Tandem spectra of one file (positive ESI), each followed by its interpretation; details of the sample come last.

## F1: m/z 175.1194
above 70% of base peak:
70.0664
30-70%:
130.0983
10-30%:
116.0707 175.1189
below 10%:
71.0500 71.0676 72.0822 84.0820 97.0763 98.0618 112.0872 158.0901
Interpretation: Likely Arginine, NC(N)=NCCCC(N)C(=O)O (C6H14N4O2, [M+H]+). Observed at 0.2 min.
Fragment ions: 70.0664 C4H8N+; 72.0822 C4H10N+; 84.0820 C5H10N+ loss of CH5N3O2; 97.0763 C5H9N2+ loss of CH6N2O2; 112.0872 C5H10N3+ loss of CH5NO2; 116.0707 C5H10NO2+ (*CCCC(N)C(=O)O); 130.0983 C5H12N3O+ loss of CH3NO; 175.1189 C6H15N4O2+ precursor
Candidates for C6H14N4O2 [M+H]+, with the chance of each: Arginine, NC(N)=NCCCC(N)C(=O)O, p=85%; not listed, p=15%

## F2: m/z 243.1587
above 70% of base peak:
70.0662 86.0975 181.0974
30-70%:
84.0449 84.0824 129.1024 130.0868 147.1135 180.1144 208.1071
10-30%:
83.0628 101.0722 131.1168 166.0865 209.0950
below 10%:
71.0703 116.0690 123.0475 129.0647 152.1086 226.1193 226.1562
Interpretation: Low-mass fragments fit 86.0975 C5H12N+, 70.0662 C4H8N+. Often a marker: 86.0975 (leucine or isoleucine immonium), 70.0662 (proline immonium); isomers are possible. No formula scored well. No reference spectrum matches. Observed at 0.3 min.

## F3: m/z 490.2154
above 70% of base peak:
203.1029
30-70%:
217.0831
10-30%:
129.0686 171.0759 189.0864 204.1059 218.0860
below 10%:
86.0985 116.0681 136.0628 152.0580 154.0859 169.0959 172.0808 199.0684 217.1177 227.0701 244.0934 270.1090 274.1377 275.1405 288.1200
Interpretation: Ion formula probably C19H32N5O10+. Observed at 0.4 min.
Fragment ions: 136.0628 C5H6N5+; 152.0580 C5H6N5O+; 171.0759 C5H9N5O2+•; 203.1029 C8H15N2O4+; 217.0831 C8H13N2O5+; 244.0934 C9H14N3O5+; 270.1090 C11H16N3O5+; 274.1377 C6H20N5O7+; 275.1405 C15H19N2O3+; 288.1200 C11H18N3O6+

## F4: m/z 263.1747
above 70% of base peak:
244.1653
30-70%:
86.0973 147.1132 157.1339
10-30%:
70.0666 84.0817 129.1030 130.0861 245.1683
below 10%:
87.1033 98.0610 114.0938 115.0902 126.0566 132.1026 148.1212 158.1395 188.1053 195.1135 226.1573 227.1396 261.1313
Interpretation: Low-mass fragments fit 147.1132 C6H15N2O2+, 98.0610 C5H8NO+, 86.0973 C5H12N+, 84.0817 C5H10N+. Often a marker: 86.0973 (leucine or isoleucine immonium); isomers are possible. No formula scored well. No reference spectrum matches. Observed at 0.5 min.

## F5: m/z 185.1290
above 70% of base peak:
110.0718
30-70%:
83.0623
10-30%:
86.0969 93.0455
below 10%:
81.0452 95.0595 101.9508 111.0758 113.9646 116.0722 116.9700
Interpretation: Ion formula probably C9H17N2O2+. Another ion of the same compound would help confirm this. Observed at 0.6 min.

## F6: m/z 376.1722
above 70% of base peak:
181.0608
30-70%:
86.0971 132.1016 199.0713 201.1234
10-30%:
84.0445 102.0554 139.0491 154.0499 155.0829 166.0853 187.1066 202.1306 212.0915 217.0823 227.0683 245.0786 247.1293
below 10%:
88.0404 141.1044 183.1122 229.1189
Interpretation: [M+H]+ of C15H25N3O8; a weak lead is Glu-Asp-Leu, CC(C)CC(NC(=O)C(CC(=O)O)NC(=O)C(N)CCC(=O)O)C(=O)O or something close to it. Observed at 1.2 min.
Fragment ions: 84.0445 C4H6NO+; 86.0971 C5H12N+; 88.0404 C3H6NO2+; 102.0554 C4H8NO2+; 132.1016 C6H14NO2+; 154.0499 C7H8NO3+; 155.0829 C7H11N2O2+; 181.0608 C8H9N2O3+; 199.0713 C8H11N2O4+; 201.1234 C9H17N2O3+; 212.0915 C10H14NO4+; 217.0823 C8H13N2O5+; 227.0683 C9H11N2O5+; 229.1189 C10H17N2O4+; 245.0786 C9H13N2O6+; 247.1293 C10H19N2O5+
Candidates for C15H25N3O8 [M+H]+, with the chance of each: Glu-Asp-Leu, CC(C)CC(NC(=O)C(CC(=O)O)NC(=O)C(N)CCC(=O)O)C(=O)O, p=18%; Glu-Asp-Ile, CCC(C)C(NC(=O)C(CC(=O)O)NC(=O)C(N)CCC(=O)O)C(=O)O, p=8%; not listed, p=74%

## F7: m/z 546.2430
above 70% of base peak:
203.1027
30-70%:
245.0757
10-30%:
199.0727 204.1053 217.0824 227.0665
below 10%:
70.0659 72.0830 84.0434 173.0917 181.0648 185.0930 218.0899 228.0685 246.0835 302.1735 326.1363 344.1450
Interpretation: Likely formula C22H35N5O11 ([M+H]+, ion C22H36N5O11+). Observed at 1.3 min.
Fragment ions: 70.0659 C4H8N+; 199.0727 C8H11N2O4+; 203.1027 C8H15N2O4+; 217.0824 C8H13N2O5+; 227.0665 C9H11N2O5+; 326.1363 C14H20N3O6+
Candidates for C22H35N5O11 [M+H]+, with the chance of each: CC(C)C(NC(=O)C(CCC(=O)O)NC(=O)C(N)CC(=O)O)C(=O)N1CCCC1C(=O)NC(CO)C(=O)O (in silico), p=13%; CC(C)C(NC(=O)C(CC(=O)O)NC(=O)C(N)CCC(=O)O)C(=O)N1CCCC1C(=O)NC(CO)C(=O)O (in silico), p=4%; not listed, p=83%

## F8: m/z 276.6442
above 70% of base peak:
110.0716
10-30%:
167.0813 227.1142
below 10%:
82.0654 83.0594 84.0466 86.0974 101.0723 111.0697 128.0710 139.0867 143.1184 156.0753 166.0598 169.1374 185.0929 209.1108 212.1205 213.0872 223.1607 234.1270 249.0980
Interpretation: No formula scored well. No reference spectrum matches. Observed at 2.3 min.

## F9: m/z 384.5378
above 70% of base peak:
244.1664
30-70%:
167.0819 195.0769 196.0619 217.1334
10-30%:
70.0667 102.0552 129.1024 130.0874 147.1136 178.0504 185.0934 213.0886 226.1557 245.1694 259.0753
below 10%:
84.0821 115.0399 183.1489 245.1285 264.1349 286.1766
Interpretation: Low-mass fragments fit 130.0874 C6H12NO2+, 115.0399 C5H7O3+, 102.0552 C4H8NO2+, 84.0821 C5H10N+. No formula scored well. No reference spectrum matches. Observed at 2.5 min.

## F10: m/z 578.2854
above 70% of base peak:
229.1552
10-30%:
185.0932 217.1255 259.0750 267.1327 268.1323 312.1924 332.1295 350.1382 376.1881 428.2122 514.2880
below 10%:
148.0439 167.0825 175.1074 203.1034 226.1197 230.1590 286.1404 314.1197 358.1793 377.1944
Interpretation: Likely formula C24H43N5O9S ([M+H]+, ion C24H44N5O9S+). Observed at 2.5 min.
Fragment ions: 148.0439 C5H10NO2S+; 167.0825 C8H11N2O2+; 185.0932 C8H13N2O3+; 203.1034 C8H15N2O4+; 226.1197 C10H16N3O3+; 229.1552 C11H21N2O3+; 312.1924 C15H26N3O4+; 332.1295 C13H22N3O5S+; 376.1881 C11H30N5O7S+; 514.2880 C23H40N5O8+ loss of CH4OS

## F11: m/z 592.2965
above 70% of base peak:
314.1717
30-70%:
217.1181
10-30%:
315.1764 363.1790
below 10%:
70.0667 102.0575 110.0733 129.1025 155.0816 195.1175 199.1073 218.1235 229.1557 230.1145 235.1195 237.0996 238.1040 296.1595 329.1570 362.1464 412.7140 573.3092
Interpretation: Ion formula probably C26H43N5NaO9+. Another ion of the same compound would help confirm this. Observed at 2.6 min.
Fragment ions: 155.0816 C7H11N2O2+; 195.1175 C15H15+; 230.1145 C9H16N3O4+

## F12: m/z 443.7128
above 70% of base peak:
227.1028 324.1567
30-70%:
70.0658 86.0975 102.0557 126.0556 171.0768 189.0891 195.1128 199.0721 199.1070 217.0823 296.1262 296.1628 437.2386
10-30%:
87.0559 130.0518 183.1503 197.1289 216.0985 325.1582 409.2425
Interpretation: Low-mass fragments fit 171.0768 C7H11N2O3+, 102.0557 C4H8NO2+, 87.0559 C3H7N2O+, 86.0975 C5H12N+, 70.0658 C4H8N+. Often a marker: 86.0975 (leucine or isoleucine immonium), 70.0658 (proline immonium); isomers are possible. No formula scored well. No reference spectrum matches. Observed at 2.6 min.

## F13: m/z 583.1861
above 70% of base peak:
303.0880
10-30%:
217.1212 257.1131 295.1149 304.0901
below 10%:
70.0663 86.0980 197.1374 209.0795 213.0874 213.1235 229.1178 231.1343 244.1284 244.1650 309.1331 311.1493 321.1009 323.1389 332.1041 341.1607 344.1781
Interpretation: Likely formula C11H20O6S ([2M+Na]+, ion C22H40NaO12S2+). Another ion of the same compound would help confirm this. Observed at 2.8 min.
Fragment ions: 197.1374 C12H21S+; 209.0795 C9H14NaO4+; 217.1212 C12H18NaO2+

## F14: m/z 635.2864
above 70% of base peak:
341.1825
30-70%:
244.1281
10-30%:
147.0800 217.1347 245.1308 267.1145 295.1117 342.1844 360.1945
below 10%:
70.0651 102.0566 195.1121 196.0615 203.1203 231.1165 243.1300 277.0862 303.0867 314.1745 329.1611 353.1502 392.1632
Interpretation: Likely formula C29H42N6O8S ([M+H]+, ion C29H43N6O8S+). Observed at 2.8 min.
Fragment ions: 70.0651 C4H8N+; 147.0800 C8H9N3+•; 217.1347 C13H17N2O+; 244.1281 C5H18N5O6+
Candidates for C29H42N6O8S [M+H]+, with the chance of each: CSCCC(N)C(=O)NC(Cc1ccc(O)cc1)C(=O)N1CCCC1C(=O)N1CCCC1C(=O)NC(CCC(N)=O)C(=O)O (in silico), p=7%; CSCCC(NC(=O)C(N)Cc1ccc(O)cc1)C(=O)N1CCCC1C(=O)N1CCCC1C(=O)NC(CCC(N)=O)C(=O)O (in silico), p=4%; not listed, p=89%

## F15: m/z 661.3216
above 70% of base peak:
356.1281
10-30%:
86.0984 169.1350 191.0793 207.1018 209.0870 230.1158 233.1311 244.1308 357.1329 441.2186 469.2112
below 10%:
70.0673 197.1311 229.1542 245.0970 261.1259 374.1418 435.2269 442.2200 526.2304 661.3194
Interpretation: Low-mass fragments fit 169.1350 C9H17N2O+. No formula scored well. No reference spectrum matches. Observed at 2.8 min.

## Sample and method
Species: Escherichia coli
Instrument: impact HD
Preparation in this study: Dried culture extracted with methanol-water (4:1); UltiMate 3000 UPLC, Kinetex C18 1.7 um 50x2.1 mm column, Bruker maXis Impact Q-TOF, ESI positive mode.
Run details: strain: BL21; extract: methanol-water (4:1); genotype: carries pCap05 vector with Akkermansia BGC
Dataset: Akkermansia muciniphila BGC cloned vector
Keywords: Gut microbiome, Akkermansia muciniphila
